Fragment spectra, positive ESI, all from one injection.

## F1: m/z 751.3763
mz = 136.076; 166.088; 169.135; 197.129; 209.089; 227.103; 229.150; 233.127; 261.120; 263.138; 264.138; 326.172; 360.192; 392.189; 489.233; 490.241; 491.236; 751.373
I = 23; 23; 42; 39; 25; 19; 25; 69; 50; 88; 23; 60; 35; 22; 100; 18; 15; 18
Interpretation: Assigned ions: 209.089 C5H13N4O5+, 197.129 C10H17N2O2+, 169.135 C9H17N2O+. [M+H]+ of C38H50N6O10; a weak lead is CC(C)C(NC(=O)C1CCCN1C(=O)C(N)Cc1ccc(O)cc1)C(=O)NC(CCC(=O)O)C(=O)N1CCCC1C(=O)NC(Cc1ccccc1)C(=O)O or something close to it. It comes off at 2.8 min.
Possible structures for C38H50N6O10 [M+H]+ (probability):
- 0.51 CC(C)C(NC(=O)C1CCCN1C(=O)C(N)Cc1ccc(O)cc1)C(=O)NC(CCC(=O)O)C(=O)N1CCCC1C(=O)NC(Cc1ccccc1)C(=O)O
- 0.11 CC(C)C(NC(=O)C(N)Cc1ccc(O)cc1)C(=O)N1CCCC1C(=O)NC(CCC(=O)O)C(=O)N1CCCC1C(=O)NC(Cc1ccccc1)C(=O)O
- 0.38 something else

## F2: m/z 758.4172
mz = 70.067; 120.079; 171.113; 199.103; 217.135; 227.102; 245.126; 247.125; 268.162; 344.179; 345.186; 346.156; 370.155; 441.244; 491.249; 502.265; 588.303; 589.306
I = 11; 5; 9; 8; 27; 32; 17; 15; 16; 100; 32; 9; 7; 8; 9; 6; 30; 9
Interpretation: Assigned ions: 268.162 C8H22N5O5+, 247.125 C17H15N2+, 217.135 C13H17N2O+, 199.103 C4H15N4O5+, 171.113 C8H15N2O2+, 70.067 C4H8N+. Ion C37H56N7O10+, likely [M+H]+ of C37H55N7O10; structure open. Class: Carboxylic acids and derivatives. It comes off at 2.9 min.
Possible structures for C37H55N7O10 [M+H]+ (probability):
- 0.22 CC(NC(=O)C(N)C(C)C)C(=O)N1CCCC1C(=O)NC(Cc1ccccc1)C(=O)N1CCCC1C(=O)NC(CCC(=O)O)C(=O)NC(C(=O)O)C(C)C (in silico)
- 0.78 something else

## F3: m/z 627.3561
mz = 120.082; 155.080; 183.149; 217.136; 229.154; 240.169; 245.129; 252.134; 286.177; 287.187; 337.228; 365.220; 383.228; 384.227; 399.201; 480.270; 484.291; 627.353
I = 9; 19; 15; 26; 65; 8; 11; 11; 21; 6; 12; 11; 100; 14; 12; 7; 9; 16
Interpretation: Fragments: 229.154 C11H21N2O3+, 217.136 C13H17N2O+, 183.149 C10H19N2O+. [M+H]+ of C32H46N6O7; a weak lead is Isoleucine, L-prolyl-phenylalanyl-prolylglycyl-prolyl-, CCC(C)C(NC(=O)C1CCCN1C(=O)CNC(=O)C1CCCN1C(=O)C(Cc1ccccc1)NC(=O)C1CCCN1)C(=O)O or something close to it. Class: Polypeptides. It comes off at 2.9 min.
Possible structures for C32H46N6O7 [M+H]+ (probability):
- 0.69 Isoleucine, L-prolyl-phenylalanyl-prolylglycyl-prolyl-, CCC(C)C(NC(=O)C1CCCN1C(=O)CNC(=O)C1CCCN1C(=O)C(Cc1ccccc1)NC(=O)C1CCCN1)C(=O)O
- 0.03 CC(C)CC(NC(=O)C1CCCN1C(=O)CNC(=O)C1CCCN1C(=O)C(Cc1ccccc1)NC(=O)C1CCCN1)C(=O)O (in silico)
- 0.28 something else

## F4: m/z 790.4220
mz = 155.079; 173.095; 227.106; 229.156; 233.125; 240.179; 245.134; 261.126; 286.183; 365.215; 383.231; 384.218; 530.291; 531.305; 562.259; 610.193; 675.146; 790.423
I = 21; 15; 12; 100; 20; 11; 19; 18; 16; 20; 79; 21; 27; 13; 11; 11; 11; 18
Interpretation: [M+H]+ of C41H55N7O9; a weak lead is CCC(C)C(NC(=O)C1CCCN1C(=O)CNC(=O)C1CCCN1C(=O)C(Cc1ccccc1)NC(=O)C1CCCN1C(=O)C(N)Cc1ccc(O)cc1)C(=O)O or something close to it. A better scan would help confirm this. It comes off at 2.9 min.
Possible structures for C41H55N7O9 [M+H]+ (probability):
- 0.53 CCC(C)C(NC(=O)C1CCCN1C(=O)CNC(=O)C1CCCN1C(=O)C(Cc1ccccc1)NC(=O)C1CCCN1C(=O)C(N)Cc1ccc(O)cc1)C(=O)O
- 0.47 something else

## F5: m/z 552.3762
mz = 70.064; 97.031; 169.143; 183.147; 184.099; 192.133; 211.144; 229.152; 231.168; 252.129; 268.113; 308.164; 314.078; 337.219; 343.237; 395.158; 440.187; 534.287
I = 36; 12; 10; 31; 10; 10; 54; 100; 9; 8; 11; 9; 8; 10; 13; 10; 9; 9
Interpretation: Main product ions: 268.113 C20H14N+, 229.152 C11H21N2O3+, 211.144 C11H19N2O2+, 192.133 C7H18N3O3+, 169.143 C8H17N4+, 70.064 C4H8N+. Best ion formula, uncertain: C28H50N5O6+. It comes off at 2.9 min.
Possible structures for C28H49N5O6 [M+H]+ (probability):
- 0.13 CCC(C)C(N)C(=O)N1CCCC1C(=O)NC(C(=O)N1CCCC1C(=O)NC(C(=O)O)C(C)CC)C(C)CC (in silico)
- 0.87 something else

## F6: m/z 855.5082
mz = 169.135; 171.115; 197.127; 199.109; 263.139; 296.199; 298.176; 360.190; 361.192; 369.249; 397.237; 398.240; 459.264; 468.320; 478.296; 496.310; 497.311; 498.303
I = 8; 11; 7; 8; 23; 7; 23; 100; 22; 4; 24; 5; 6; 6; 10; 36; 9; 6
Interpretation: Assigned ions: 199.109 C9H15N2O3+, 171.115 C13H15+, 169.135 C9H17N2O+. [M+H]+ of C43H66N8O10; a weak lead is CC(C)C(NC(=O)C(NC(=O)C1CCCN1C(=O)C(N)C(C)O)C(C)C)C(=O)NC(C(=O)N1CCCC1C(=O)N1CCCC1C(=O)NC(Cc1ccccc1)C(=O)O)C(C)C or something close to it. Class: Polypeptides. It comes off at 3.0 min.
Possible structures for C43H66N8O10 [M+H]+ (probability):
- 0.60 CC(C)C(NC(=O)C(NC(=O)C1CCCN1C(=O)C(N)C(C)O)C(C)C)C(=O)NC(C(=O)N1CCCC1C(=O)N1CCCC1C(=O)NC(Cc1ccccc1)C(=O)O)C(C)C
- 0.40 something else

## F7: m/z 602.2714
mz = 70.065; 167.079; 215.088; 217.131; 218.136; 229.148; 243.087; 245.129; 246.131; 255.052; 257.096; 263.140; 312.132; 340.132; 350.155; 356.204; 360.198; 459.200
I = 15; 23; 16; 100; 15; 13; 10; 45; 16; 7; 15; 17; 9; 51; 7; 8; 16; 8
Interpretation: Ion C29H40N5O7S+, likely [M+H]+ of C29H39N5O7S; structure open. A better scan would help confirm this. It comes off at 3.0 min.
Possible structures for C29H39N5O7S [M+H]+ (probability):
- 0.16 CSCCC(NC(=O)C1CCC(=O)N1)C(=O)N1CCCC1C(=O)NC(Cc1ccccc1)C(=O)N1CCCC1C(=O)O (in silico)
- 0.84 something else

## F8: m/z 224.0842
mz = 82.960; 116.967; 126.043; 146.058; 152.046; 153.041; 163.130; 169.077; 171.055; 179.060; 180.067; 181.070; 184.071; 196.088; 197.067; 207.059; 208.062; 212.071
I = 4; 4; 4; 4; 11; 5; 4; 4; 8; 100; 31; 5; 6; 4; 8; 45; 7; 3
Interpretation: Neutral losses: NH3 to 207.059. Tentatively phenazine-1-carboxamide, NC(=O)c1cccc2nc3ccccc3nc12 (C13H9N3O, [M+H]+). A better scan would help confirm this. It comes off at 3.2 min.
Possible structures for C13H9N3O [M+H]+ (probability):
- 0.61 phenazine-1-carboxamide, NC(=O)c1cccc2nc3ccccc3nc12
- 0.39 something else

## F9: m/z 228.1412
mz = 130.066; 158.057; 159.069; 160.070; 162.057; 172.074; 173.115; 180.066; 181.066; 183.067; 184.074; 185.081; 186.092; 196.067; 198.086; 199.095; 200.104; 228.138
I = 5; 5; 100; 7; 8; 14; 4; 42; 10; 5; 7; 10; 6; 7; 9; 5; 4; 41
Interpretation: Fragments: 184.074 C12H10NO+, 172.074 C11H10NO+. Ion C15H18NO+, likely [M+H]+ of C15H17NO; structure open. It comes off at 3.4 min.

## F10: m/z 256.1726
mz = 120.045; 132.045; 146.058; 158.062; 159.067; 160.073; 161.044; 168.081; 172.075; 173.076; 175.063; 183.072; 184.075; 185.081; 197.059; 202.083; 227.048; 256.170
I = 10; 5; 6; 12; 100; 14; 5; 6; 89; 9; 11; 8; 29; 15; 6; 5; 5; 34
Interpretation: Peaks explained: 184.075 C12H10NO+, 172.075 C11H10NO+, 158.062 C10H8NO+. Best ion formula, uncertain: C17H22NO+. It comes off at 4.2 min.

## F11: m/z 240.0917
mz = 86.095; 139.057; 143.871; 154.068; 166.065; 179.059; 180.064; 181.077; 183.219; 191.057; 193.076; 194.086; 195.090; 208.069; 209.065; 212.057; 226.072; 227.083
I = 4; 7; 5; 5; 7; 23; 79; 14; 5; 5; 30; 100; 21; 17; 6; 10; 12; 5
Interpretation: Probably not a sample metabolite as such: calcium adduct ion, CaC10H18NO3+. It comes off at 4.4 min.

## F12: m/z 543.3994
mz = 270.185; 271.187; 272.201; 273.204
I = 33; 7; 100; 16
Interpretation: Fragment formulas: 272.201 C18H26NO+, 270.185 C18H24NO+. Best ion formula, uncertain: C36H51N2O2+. It comes off at 4.5 min.

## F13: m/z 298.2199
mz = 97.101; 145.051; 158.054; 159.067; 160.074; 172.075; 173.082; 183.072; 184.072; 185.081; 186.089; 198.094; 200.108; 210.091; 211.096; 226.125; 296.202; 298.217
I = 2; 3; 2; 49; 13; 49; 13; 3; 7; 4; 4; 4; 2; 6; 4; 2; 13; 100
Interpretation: Main product ions: 200.108 C13H14NO+, 186.089 C12H12NO+, 172.075 C11H10NO+, 160.074 C10H10NO+, 97.101 C7H13+. [M+H]+ of C20H27NO; a weak lead is CCCCCCCCC=CCc1cc(=O)c2ccccc2[nH]1 or something close to it. It comes off at 4.6 min.
Possible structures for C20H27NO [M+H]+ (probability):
- 0.51 CCCCCCCCC=CCc1cc(=O)c2ccccc2[nH]1
- 0.06 2-[(E)-dec-1-enyl]-1-methylquinolin-4-one, CCCCCCCCC=Cc1cc(=O)c2ccccc2n1C
- 0.04 2-octyl-1-prop-1-enylquinolin-4-one, CC=Cn1c(CCCCCCCC)cc(=O)c2ccccc21
- 0.39 something else

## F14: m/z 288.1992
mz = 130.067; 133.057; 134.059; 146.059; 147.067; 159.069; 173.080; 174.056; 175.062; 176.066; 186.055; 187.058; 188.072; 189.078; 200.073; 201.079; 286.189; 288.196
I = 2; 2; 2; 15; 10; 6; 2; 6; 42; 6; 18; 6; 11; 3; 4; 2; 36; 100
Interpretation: Probably not a sample metabolite as such: magnesium adduct ion, MgC14H29N2ONa+. It comes off at 4.7 min.

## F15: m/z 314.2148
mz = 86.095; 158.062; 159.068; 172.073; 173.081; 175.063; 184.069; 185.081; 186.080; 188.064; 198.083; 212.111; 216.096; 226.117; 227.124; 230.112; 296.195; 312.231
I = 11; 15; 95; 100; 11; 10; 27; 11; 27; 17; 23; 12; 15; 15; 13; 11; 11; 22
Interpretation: Best ion formula, uncertain: C20H28NO2+. A better scan would help confirm this. It comes off at 4.8 min.

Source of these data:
Sample origin: Pseudomonas aeruginosa
Acquired on: microTOF LC
Strain: PA14
Genotype: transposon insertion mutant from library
Extract: ethyl acetate/methanol
Project: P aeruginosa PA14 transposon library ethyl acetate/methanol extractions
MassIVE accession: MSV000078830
